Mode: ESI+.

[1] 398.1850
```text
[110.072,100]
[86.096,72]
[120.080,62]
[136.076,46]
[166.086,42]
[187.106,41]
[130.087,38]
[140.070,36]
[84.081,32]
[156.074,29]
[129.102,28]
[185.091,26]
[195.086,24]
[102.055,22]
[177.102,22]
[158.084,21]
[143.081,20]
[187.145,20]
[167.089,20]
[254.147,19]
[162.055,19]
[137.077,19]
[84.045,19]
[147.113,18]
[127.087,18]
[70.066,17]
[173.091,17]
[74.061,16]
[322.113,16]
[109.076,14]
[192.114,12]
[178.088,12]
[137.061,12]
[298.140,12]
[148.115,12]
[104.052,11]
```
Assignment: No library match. No confident formula. Fragments with one fitting formula: 109.076 C6H9N2+, 102.055 C4H8NO2+, 86.096 C5H12N+, 84.081 C5H10N+, 84.045 C4H6NO+, 74.061 C3H8NO+, 70.066 C4H8N+. Commonly read as 86.096 (leucine or isoleucine immonium), 84.081 (lysine or pipecolate immonium), 84.045 (glutamate or glutamine fragment), though other structures fit. Observed at 2.5 min.

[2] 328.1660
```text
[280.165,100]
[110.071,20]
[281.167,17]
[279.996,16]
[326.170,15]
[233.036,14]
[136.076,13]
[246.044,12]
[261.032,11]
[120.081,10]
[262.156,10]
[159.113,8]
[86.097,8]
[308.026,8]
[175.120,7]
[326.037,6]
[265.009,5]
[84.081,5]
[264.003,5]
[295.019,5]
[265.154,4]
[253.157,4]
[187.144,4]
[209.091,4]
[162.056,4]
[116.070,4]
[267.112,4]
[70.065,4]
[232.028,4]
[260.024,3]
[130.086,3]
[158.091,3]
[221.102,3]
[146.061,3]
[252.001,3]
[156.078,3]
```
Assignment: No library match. No confident formula. Fragments with one fitting formula: 86.097 C5H12N+. Observed at 2.5 min.

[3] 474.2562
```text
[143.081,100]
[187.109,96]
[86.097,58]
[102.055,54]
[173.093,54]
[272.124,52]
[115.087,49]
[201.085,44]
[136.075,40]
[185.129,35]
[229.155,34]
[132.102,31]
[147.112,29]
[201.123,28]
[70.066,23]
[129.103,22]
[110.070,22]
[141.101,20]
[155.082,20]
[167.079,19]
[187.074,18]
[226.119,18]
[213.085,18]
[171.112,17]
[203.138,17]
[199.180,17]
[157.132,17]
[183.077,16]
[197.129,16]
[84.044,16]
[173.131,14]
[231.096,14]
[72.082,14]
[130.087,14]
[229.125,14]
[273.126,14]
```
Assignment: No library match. No confident formula. Fragments with one fitting formula: 130.087 C6H12NO2+, 129.103 C6H13N2O+, 115.087 C5H11N2O+, 102.055 C4H8NO2+, 86.097 C5H12N+, 84.044 C4H6NO+, 72.082 C4H10N+, 70.066 C4H8N+. Commonly read as 86.097 (leucine or isoleucine immonium), 84.044 (glutamate or glutamine fragment), 70.066 (proline immonium), though other structures fit. Observed at 2.6 min.

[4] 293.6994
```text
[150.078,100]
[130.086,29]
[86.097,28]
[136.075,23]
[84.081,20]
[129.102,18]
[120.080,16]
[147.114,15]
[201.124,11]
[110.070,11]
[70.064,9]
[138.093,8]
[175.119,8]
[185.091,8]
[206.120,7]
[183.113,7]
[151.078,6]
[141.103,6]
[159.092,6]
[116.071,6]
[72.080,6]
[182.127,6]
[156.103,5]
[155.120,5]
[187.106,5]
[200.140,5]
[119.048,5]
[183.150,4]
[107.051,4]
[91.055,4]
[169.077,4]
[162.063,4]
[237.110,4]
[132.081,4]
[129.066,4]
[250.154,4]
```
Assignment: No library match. No confident formula. Fragments with one fitting formula: 86.097 C5H12N+, 84.081 C5H10N+, 72.080 C4H10N+, 70.064 C4H8N+. Commonly read as 86.097 (leucine or isoleucine immonium), 84.081 (lysine or pipecolate immonium), though other structures fit. Observed at 2.7 min.

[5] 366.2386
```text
[236.128,100] "C13H18NO3+"
[137.060,42] "C8H9O2+"
[366.237,17] "C19H32N3O4+ (precursor)"
[237.131,14]
[179.070,11] "C10H11O3+"
[110.071,7] "C5H8N3+"
[120.081,6]
[175.119,5]
[86.096,5] "C5H12N+"
[129.102,4] "C6H13N2O+"
[138.063,4]
[171.149,3]
[349.210,3]
[136.074,3]
[238.133,3]
[178.086,3]
[143.119,2]
[114.091,2]
[70.067,2]
[72.083,2]
[171.113,2]
[100.077,2]
[156.075,2]
[84.082,2]
[158.092,2]
[188.175,2]
[186.124,2]
[130.087,2]
[116.071,2]
[113.072,1]
[147.114,1]
[187.106,1]
[169.099,1]
[348.232,1]
[206.117,1]
[124.076,1]
```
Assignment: Likely formula C19H31N3O4 ([M+H]+, ion C19H32N3O4+). Observed at 2.7 min.

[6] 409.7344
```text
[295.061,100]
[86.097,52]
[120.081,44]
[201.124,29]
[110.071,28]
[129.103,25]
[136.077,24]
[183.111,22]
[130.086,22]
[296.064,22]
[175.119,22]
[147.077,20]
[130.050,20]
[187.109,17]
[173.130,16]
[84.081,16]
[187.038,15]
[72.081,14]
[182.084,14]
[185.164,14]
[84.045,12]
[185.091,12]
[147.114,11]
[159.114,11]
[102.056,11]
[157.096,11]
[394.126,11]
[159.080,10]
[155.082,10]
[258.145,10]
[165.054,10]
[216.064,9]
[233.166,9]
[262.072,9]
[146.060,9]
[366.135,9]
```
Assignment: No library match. No confident formula. Fragments with one fitting formula: 129.103 C6H13N2O+, 102.056 C4H8NO2+, 86.097 C5H12N+, 84.081 C5H10N+, 84.045 C4H6NO+, 72.081 C4H10N+. Commonly read as 86.097 (leucine or isoleucine immonium), 84.081 (lysine or pipecolate immonium), though other structures fit. Observed at 2.8 min.

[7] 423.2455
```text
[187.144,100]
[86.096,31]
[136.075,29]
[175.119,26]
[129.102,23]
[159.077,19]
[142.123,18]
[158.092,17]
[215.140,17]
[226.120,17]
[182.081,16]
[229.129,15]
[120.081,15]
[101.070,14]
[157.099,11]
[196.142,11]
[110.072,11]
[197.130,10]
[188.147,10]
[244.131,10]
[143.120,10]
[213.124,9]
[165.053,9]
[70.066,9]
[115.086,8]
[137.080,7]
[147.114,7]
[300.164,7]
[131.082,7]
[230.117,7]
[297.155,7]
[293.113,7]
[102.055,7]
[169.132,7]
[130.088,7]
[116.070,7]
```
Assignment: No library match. No confident formula. Fragments with one fitting formula: 142.123 C8H16NO+, 116.070 C5H10NO2+, 115.086 C5H11N2O+, 102.055 C4H8NO2+, 101.070 C4H9N2O+, 86.096 C5H12N+, 70.066 C4H8N+. Commonly read as 86.096 (leucine or isoleucine immonium), though other structures fit. Observed at 2.8 min.

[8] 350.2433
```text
[206.117,100] "C12H16NO2+"
[107.049,24] "C7H7O+"
[350.243,18] "C19H32N3O3+ (precursor)"
[143.117,18] "C7H15N2O+"
[86.097,15] "C5H12N+"
[136.076,13] "C8H10NO+"
[207.120,13]
[149.059,10] "C9H9O2+"
[129.103,8] "C6H13N2O+"
[128.107,7] "C7H14NO+"
[165.054,6] "C9H9O3+"
[110.072,6] "C5H8N3+"
[120.081,4]
[147.112,4] "C6H15N2O2+"
[248.141,4]
[72.081,4]
[130.088,4]
[185.164,4]
[204.134,4]
[100.075,3]
[187.145,3]
[84.080,3]
[177.138,3]
[70.065,3]
[156.078,3]
[159.110,2]
[333.217,2]
[108.053,2]
[112.113,2]
[155.082,2]
[123.044,2]
[182.082,2]
[173.127,2]
[84.044,2]
[102.055,2]
[201.123,2]
```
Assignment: Ion formula probably C19H32N3O3+. This scan alone may not settle the call. Observed at 2.8 min.
Chance of each structure for C19H31N3O3 [M+H]+: CCC(=O)NCCCCNCCCNC(=O)CCc1ccc(O)cc1 (in silico) 0.11; other 0.89

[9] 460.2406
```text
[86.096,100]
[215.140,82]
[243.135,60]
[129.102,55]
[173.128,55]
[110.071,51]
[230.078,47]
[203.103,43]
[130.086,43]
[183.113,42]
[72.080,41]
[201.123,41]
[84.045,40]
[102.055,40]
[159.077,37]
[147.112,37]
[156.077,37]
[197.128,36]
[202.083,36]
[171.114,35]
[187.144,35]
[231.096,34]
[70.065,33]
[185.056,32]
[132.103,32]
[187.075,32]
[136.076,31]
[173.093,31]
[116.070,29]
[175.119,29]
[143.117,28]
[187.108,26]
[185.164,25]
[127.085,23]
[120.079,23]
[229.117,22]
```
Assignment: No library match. No confident formula. Fragments with one fitting formula: 116.070 C5H10NO2+, 102.055 C4H8NO2+, 86.096 C5H12N+, 84.045 C4H6NO+, 72.080 C4H10N+, 70.065 C4H8N+. Commonly read as 86.096 (leucine or isoleucine immonium), 84.045 (glutamate or glutamine fragment), 70.065 (proline immonium), though other structures fit. Observed at 2.8 min.

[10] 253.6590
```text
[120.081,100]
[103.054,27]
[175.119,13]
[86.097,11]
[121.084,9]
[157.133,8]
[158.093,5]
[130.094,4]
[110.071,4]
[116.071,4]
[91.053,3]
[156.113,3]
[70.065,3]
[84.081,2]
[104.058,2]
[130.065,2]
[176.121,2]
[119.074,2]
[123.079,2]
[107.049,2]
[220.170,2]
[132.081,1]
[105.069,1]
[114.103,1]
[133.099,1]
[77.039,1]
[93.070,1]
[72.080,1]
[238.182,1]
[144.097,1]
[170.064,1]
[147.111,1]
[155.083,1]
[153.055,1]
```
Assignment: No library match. No confident formula. Observed at 2.9 min.

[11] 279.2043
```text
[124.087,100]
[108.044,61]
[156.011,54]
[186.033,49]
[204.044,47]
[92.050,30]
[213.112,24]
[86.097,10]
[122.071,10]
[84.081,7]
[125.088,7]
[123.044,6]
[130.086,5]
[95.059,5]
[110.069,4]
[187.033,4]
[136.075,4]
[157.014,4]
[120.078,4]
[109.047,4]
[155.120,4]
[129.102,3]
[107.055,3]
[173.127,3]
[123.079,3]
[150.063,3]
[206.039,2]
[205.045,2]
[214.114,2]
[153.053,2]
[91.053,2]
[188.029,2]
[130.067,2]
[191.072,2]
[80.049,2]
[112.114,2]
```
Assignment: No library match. No confident formula. Fragments with one fitting formula: 92.050 C6H6N+, 86.097 C5H12N+, 84.081 C5H10N+. Observed at 2.9 min.

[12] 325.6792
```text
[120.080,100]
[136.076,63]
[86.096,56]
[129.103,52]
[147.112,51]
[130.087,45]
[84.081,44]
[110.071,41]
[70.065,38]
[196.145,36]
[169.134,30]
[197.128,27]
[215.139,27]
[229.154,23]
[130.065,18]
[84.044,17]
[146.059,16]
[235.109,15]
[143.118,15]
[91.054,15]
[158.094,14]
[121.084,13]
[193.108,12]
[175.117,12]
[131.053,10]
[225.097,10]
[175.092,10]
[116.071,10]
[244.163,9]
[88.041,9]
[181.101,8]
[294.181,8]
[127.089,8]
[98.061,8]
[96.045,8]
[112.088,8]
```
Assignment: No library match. No confident formula. Fragments with one fitting formula: 116.071 C5H10NO2+, 98.061 C5H8NO+, 86.096 C5H12N+, 84.081 C5H10N+, 70.065 C4H8N+. Commonly read as 86.096 (leucine or isoleucine immonium), 84.081 (lysine or pipecolate immonium), 70.065 (proline immonium), though other structures fit. Observed at 3.0 min.

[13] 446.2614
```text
[86.096,100] "C5H12N+"
[159.091,90] "C10H11N2+"
[120.082,79]
[136.075,56] "C8H10NO+"
[173.130,47]
[157.134,43] "C8H17N2O+"
[242.150,43] "C11H20N3O3+"
[183.113,41] "C9H15N2O2+"
[129.103,37] "C6H13N2O+"
[201.124,36] "C9H17N2O3+"
[182.129,32] "C9H16N3O+"
[170.059,31] "C11H8NO+"
[197.128,31] "C10H17N2O2+"
[200.140,29]
[110.071,29] "C5H8N3+"
[72.080,28] "C4H10N+"
[129.065,25] "C5H9N2O2+"
[215.141,25]
[147.113,23] "C6H15N2O2+"
[84.080,23] "C5H10N+"
[229.118,22] "C10H17N2O4+"
[101.072,22] "C4H9N2O+"
[144.080,22] "C10H10N+"
[234.123,22] "C12H16N3O2+"
[187.145,19] "C9H19N2O2+"
[104.054,18]
[243.134,18] "C11H19N2O4+"
[132.101,18] "C6H14NO2+"
[351.134,18]
[102.054,17] "C4H8NO2+"
[313.186,17] "C14H25N4O4+"
[155.081,17] "C7H11N2O2+"
[155.116,17]
[175.087,17] "C10H11N2O+"
[130.087,17] "C6H12NO2+"
[141.068,16]
```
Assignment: Likely formula C19H35N5O7 ([M+H]+, ion C19H36N5O7+). This scan alone may not settle the call. Observed at 3.0 min.

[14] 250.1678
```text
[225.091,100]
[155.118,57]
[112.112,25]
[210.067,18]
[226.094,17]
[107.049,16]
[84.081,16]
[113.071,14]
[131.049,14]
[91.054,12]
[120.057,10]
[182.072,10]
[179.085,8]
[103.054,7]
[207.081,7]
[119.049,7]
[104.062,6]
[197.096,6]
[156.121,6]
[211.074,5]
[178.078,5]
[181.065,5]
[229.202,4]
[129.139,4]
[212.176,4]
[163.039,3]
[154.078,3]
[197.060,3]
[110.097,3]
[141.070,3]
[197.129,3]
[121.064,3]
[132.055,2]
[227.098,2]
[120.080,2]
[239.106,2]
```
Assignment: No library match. No confident formula. Fragments with one fitting formula: 113.071 C5H9N2O+, 112.112 C7H14N+, 84.081 C5H10N+. Commonly read as 84.081 (lysine or pipecolate immonium), though other structures fit. Observed at 3.0 min.

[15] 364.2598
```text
[206.117,100] "C12H16NO2+"
[364.259,20] "C20H34N3O3+ (precursor)"
[107.049,18] "C7H7O+"
[166.086,17] "C9H12NO2+"
[120.081,15]
[207.120,14]
[128.107,10] "C7H14NO+"
[149.060,8] "C9H9O2+"
[173.127,8] "C8H17N2O2+"
[267.134,8]
[142.123,7] "C8H16NO+"
[136.075,6] "C8H10NO+"
[72.081,5] "C4H10N+"
[86.097,5] "C5H12N+"
[362.243,4]
[100.076,3]
[221.128,3]
[201.124,3]
[84.081,3]
[347.235,3]
[129.104,3]
[199.179,3]
[249.122,3]
[74.060,2]
[185.164,2]
[147.111,2]
[138.092,2]
[159.092,2]
[155.118,2]
[110.071,2]
[277.192,2]
[203.119,2]
[346.249,2]
[216.207,2]
[108.051,2]
[130.085,1]
```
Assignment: Likely formula C20H33N3O3 ([M+H]+, ion C20H34N3O3+). Observed at 3.1 min.
Chance of each structure for C20H33N3O3 [M+H]+: CCCC(=O)NCCCCNCCCNC(=O)CCc1ccc(O)cc1 (in silico) 0.17; other 0.83

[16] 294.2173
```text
[206.117,100] "C12H16NO2+ (C4H12N2 lost)"
[107.050,86] "C7H7O+"
[160.094,54]
[159.090,46] "C10H11N2+"
[171.063,37]
[217.049,36]
[186.076,25]
[149.059,22] "C9H9O2+"
[132.080,20] "C9H10N+"
[72.082,19] "C4H10N+"
[120.082,19]
[139.050,17] "C6H7N2O2+"
[189.070,17]
[131.066,17]
[110.072,16]
[147.063,16]
[146.060,15] "C9H8NO+"
[143.069,14]
[228.080,13]
[237.114,13]
[115.053,13] "C9H7+"
[131.130,13]
[86.097,13] "C5H12N+"
[91.054,12] "C7H7+"
[130.067,12]
[185.077,12]
[95.087,11]
[108.052,11]
[277.194,11]
[207.081,11]
[207.120,11]
[136.062,11]
[170.060,11]
[121.067,10]
[119.049,10] "C8H7O+"
[187.080,9]
```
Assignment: Likely formula C16H27N3O2 ([M+H]+, ion C16H28N3O2+). This scan alone may not settle the call. Observed at 3.3 min.

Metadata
Organism: Mus musculus
Acquired on: maXis
Preparation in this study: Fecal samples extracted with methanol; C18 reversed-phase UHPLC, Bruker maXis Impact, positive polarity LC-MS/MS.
Sample: method: C18 RP-UHPLC, positive mode, maXis Impact; material: feces; extract: methanol
Data set: SEED Mouse Fecal
Tags: mouse, fecal, SEED
Repository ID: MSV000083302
